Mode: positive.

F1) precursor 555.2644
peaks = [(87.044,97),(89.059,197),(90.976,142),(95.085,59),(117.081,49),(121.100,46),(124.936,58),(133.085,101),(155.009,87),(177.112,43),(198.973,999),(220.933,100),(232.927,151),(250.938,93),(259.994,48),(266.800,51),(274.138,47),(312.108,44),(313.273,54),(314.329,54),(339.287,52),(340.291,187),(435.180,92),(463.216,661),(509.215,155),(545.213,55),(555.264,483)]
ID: Formula: undetermined. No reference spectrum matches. It comes off at 786 s.

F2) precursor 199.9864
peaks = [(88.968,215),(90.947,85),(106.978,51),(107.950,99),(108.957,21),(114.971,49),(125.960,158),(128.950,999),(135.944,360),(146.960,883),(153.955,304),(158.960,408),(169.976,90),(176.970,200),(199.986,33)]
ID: Reads as inorganic or metal-containing ion. (p = 0.80). It comes off at 819 s.

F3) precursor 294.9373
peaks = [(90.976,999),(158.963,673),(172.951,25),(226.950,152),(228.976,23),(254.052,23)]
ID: Reads as inorganic or metal-containing ion. (p = 0.80). It comes off at 785 s.

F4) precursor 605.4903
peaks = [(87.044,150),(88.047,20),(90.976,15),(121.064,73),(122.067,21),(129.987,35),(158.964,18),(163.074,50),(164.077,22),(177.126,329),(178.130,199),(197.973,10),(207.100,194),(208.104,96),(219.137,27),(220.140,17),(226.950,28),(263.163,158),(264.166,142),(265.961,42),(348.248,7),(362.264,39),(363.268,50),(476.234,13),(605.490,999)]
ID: Formula: undetermined. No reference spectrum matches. It comes off at 708 s.

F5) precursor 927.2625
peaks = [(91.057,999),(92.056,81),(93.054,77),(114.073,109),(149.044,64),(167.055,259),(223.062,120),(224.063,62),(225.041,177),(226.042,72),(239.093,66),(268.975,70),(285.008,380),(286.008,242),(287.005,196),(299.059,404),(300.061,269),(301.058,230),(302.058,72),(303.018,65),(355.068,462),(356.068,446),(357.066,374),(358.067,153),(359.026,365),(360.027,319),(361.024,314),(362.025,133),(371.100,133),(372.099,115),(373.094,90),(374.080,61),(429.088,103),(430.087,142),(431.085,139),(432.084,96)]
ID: Formula: undetermined. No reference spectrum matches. It comes off at 781 s.

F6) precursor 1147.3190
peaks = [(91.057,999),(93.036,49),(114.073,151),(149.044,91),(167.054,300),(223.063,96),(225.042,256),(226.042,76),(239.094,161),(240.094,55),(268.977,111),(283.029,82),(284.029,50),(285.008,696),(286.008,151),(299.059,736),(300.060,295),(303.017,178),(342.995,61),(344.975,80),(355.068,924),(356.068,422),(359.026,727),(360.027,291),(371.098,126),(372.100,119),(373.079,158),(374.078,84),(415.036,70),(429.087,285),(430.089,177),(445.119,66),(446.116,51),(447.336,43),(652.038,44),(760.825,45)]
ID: Reads as siloxane background ion. (p = 0.95). It comes off at 747 s.

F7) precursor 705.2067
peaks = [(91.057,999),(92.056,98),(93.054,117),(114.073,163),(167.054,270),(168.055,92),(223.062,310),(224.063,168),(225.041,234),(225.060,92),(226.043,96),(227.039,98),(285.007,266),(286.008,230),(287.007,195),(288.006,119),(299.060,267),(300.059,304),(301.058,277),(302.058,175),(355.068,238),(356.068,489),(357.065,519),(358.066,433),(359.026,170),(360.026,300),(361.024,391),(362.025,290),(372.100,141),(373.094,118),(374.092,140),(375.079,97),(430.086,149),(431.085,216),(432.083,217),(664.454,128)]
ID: Formula: undetermined. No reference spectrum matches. It comes off at 709 s.

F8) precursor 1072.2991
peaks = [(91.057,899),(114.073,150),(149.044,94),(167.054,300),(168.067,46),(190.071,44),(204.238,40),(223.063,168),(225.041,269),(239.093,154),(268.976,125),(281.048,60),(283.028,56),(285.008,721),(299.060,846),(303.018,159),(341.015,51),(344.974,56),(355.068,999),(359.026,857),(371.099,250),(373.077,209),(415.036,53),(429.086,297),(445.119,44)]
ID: Reads as siloxane background ion. (p = 0.95). It comes off at 738 s.

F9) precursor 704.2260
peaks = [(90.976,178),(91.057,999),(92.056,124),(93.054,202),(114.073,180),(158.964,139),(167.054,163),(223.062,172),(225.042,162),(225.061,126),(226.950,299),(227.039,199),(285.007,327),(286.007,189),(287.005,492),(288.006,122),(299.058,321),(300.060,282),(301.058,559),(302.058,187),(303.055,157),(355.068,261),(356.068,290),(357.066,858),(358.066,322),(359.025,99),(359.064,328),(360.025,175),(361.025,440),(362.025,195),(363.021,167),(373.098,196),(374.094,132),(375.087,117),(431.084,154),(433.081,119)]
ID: Formula: undetermined. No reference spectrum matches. It comes off at 744 s.

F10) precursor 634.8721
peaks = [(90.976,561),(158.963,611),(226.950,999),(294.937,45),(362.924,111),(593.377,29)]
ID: Reads as inorganic or metal-containing ion. (p = 0.80). It comes off at 783 s.

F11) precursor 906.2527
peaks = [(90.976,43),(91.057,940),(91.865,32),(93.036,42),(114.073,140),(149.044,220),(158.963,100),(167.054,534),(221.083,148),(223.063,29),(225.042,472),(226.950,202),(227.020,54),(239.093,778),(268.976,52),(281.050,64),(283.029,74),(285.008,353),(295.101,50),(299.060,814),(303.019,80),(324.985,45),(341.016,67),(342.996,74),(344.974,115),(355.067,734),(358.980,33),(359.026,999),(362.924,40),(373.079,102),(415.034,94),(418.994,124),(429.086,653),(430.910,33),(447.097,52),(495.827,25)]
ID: Reads as siloxane background ion. (p = 0.95). It comes off at 732 s.

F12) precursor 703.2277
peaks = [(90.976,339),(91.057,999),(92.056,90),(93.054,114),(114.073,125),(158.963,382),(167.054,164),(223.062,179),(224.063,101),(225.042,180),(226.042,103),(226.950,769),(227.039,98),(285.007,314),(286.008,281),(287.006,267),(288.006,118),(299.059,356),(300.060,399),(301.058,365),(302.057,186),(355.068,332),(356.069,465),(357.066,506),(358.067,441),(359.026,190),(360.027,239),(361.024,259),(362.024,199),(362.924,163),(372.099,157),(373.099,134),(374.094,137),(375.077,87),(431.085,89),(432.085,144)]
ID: Formula: undetermined. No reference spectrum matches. It comes off at 743 s.

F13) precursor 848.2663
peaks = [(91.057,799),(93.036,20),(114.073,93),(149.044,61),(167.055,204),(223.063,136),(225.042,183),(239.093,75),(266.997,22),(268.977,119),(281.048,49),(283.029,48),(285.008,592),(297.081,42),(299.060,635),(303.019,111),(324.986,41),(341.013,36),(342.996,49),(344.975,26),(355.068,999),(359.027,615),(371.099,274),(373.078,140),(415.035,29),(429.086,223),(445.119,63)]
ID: Reads as siloxane background ion. (p = 0.95). It comes off at 775 s.

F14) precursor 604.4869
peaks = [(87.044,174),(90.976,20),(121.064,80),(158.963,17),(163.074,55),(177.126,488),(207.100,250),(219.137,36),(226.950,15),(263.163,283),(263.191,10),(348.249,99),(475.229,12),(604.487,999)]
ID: Ranked ion formulas (unconfirmed): C35H67NNaO5+, score 0.08. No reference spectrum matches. It comes off at 742 s.

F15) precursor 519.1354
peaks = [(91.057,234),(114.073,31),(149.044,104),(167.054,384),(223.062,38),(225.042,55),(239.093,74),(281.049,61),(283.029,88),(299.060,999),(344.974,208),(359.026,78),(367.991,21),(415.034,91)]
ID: Reads as siloxane background ion. (p = 0.95). It comes off at 713 s.

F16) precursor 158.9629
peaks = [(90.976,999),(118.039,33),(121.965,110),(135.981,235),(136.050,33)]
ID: Reads as inorganic or metal-containing ion. (p = 0.80). It comes off at 707 s.

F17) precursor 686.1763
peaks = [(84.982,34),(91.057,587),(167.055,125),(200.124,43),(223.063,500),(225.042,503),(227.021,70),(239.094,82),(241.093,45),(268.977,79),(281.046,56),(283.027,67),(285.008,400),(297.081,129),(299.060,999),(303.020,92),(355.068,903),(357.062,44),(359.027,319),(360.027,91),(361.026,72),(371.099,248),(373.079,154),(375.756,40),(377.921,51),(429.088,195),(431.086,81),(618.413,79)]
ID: Reads as siloxane background ion. (p = 0.95). It comes off at 778 s.

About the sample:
Source given for the study: environmental samples
Instrument: Q Exactive
Preparation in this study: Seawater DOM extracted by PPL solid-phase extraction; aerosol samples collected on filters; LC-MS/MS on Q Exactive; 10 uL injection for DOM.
Extract: PPL solid-phase extraction
Material: seawater dissolved organic matter
Bloom: 3
Setting: BEAST 2018 mesocosm experiment
Study: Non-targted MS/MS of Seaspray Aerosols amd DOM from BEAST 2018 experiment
Tags: DOM, Seaspray, Aerosol
Accession: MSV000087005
